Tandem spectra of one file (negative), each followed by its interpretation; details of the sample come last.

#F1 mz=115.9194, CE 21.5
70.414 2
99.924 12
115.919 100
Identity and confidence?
Likely inorganic or metal-containing ion. A better scan would help confirm this. (p = 0.78). Retention 45 s.

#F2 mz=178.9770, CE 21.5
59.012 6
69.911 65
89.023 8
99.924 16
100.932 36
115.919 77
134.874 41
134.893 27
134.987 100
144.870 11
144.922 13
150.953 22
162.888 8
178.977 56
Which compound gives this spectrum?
Likely inorganic or metal-containing ion. (p = 0.80) The spectrum may be mixed. Retention 45 s.

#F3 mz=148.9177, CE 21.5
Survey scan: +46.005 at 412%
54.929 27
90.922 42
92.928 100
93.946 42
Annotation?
Likely inorganic or metal-containing ion. (p = 0.80). Retention 46 s.

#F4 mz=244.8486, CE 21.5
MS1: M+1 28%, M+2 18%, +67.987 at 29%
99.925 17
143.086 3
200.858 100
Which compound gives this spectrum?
Likely inorganic or metal-containing ion. (p = 0.65). Retention 47 s.

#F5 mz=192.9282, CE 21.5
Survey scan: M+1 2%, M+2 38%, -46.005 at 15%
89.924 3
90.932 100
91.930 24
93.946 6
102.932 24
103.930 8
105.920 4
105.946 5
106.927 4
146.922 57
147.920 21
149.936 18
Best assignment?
Likely inorganic or metal-containing ion. (p = 0.80). Retention 47 s.

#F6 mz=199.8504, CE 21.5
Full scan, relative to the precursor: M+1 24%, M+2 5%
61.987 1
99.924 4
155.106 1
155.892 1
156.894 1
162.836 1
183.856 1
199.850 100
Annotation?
Likely inorganic or metal-containing ion. (p = 0.80). Retention 47 s.

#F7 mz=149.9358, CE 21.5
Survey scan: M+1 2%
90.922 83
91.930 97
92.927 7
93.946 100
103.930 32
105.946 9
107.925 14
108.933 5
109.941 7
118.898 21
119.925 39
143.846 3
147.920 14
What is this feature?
Likely inorganic or metal-containing ion. (p = 0.80). Retention 48 s.

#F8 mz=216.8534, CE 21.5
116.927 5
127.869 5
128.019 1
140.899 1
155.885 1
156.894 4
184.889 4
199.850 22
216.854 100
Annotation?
Likely inorganic or metal-containing ion. (p = 0.80). Retention 49 s.

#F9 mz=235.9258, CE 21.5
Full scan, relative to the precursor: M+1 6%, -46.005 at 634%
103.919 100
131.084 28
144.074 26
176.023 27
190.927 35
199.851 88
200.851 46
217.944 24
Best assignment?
Likely inorganic or metal-containing ion. (p = 0.80). Retention 49 s.

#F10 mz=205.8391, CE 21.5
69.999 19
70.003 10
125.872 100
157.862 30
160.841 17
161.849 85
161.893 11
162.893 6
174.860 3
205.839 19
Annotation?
Likely inorganic or metal-containing ion. (p = 0.80). Retention 49 s.

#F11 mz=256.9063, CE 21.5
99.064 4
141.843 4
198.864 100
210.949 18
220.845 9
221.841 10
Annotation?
Likely inorganic or metal-containing ion. (p = 0.80). Retention 49 s.

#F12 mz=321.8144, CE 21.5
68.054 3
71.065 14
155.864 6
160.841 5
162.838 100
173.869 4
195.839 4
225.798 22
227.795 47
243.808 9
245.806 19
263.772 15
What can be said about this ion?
Likely inorganic or metal-containing ion. (p = 0.80). Retention 49 s.

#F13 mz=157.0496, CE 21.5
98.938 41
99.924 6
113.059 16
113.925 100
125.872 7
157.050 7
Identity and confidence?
Likely inorganic or metal-containing ion. (p = 0.80) The spectrum may be mixed. Retention 49 s.

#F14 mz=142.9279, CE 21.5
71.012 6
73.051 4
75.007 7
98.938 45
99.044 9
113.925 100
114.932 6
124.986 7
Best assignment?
Likely inorganic or metal-containing ion. (p = 0.80). Retention 50 s.

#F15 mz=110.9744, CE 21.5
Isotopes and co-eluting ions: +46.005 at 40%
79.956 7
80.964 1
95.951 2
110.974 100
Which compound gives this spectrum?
Likely inorganic or metal-containing ion. (p = 0.80). Retention 50 s.

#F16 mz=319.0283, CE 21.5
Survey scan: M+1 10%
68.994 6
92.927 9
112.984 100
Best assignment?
Best ion formula, uncertain: C9H12NaO11-. Another ion of the same compound would help confirm this. Retention 50 s.

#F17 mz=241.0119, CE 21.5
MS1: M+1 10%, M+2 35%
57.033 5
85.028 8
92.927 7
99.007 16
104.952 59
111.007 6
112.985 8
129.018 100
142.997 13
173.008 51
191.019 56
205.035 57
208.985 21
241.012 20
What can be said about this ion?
Neutral losses: CH4O to 208.985, HCl to 205.035. Retention 50 s.

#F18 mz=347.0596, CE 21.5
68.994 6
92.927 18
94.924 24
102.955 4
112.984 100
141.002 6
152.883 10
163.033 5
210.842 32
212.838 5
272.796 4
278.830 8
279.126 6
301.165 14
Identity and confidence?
Likely inorganic or metal-containing ion. (p = 0.80). Retention 51 s.

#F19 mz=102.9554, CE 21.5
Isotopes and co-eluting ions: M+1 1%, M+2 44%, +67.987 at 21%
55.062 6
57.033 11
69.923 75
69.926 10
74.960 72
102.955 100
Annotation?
Likely inorganic or metal-containing ion. (p = 0.80). Retention 51 s.

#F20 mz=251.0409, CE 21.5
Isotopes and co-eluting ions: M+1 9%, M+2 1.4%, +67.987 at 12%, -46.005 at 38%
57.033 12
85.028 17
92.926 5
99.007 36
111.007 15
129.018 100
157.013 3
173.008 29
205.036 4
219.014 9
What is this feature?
Composition C8H11O9-; not identified further. Retention 52 s.

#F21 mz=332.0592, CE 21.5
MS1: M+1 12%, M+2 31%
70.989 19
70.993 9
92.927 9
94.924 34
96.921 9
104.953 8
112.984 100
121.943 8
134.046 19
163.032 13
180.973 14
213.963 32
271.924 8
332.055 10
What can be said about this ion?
Likely inorganic or metal-containing ion. (p = 0.80). Retention 52 s.

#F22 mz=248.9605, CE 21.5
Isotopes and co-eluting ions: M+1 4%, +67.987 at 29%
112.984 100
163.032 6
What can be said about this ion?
Likely inorganic or metal-containing ion. (p = 0.65). Retention 52 s.

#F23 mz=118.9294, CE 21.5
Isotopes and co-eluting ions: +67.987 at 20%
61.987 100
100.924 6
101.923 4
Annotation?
Likely inorganic or metal-containing ion. A better scan would help confirm this. (p = 0.78). Retention 52 s.

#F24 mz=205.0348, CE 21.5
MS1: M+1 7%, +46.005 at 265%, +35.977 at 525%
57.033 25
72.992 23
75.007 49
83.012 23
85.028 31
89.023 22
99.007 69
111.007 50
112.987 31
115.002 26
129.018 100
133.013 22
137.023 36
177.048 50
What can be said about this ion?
Best ion formula, uncertain: C7H9O7-. Another ion of the same compound would help confirm this. Retention 52 s.

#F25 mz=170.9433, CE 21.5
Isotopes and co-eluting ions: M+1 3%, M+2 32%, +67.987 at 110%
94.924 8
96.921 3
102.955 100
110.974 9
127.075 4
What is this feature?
Likely inorganic or metal-containing ion. (p = 0.80). Retention 52 s.

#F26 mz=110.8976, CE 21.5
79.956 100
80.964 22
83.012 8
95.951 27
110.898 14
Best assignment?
Likely inorganic or metal-containing ion. (p = 0.80) The spectrum may be mixed. Retention 53 s.

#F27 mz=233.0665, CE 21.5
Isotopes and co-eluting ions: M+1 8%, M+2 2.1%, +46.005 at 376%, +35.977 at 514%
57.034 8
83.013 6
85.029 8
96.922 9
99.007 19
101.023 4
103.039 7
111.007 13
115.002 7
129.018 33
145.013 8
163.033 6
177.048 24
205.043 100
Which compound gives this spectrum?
Best ion formula, uncertain: C9H13O7-. Another ion of the same compound would help confirm this. Retention 53 s.

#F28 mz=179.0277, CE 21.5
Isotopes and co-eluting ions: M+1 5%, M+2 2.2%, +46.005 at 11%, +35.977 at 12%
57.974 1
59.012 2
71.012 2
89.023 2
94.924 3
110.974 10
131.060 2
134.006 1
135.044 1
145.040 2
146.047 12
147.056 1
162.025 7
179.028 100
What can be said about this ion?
Neutral losses: H2S to 145.040. Retention 53 s.

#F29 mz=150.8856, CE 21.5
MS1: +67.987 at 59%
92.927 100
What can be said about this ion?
Likely inorganic or metal-containing ion. (p = 0.80). Retention 53 s.

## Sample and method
Sample origin: Solanum lycopersicum
Acquired on: Thermo Q Exactive Plus Orbitrap
Preparation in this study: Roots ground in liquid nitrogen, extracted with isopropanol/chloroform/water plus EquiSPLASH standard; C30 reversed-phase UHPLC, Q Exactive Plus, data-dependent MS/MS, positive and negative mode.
Run details: treatment: control (no waterlogging); method: C30 reversed phase, negative mode; strain: Moneymaker; extract: isopropanol/chloroform/methanol lipid extraction; material: roots
Project: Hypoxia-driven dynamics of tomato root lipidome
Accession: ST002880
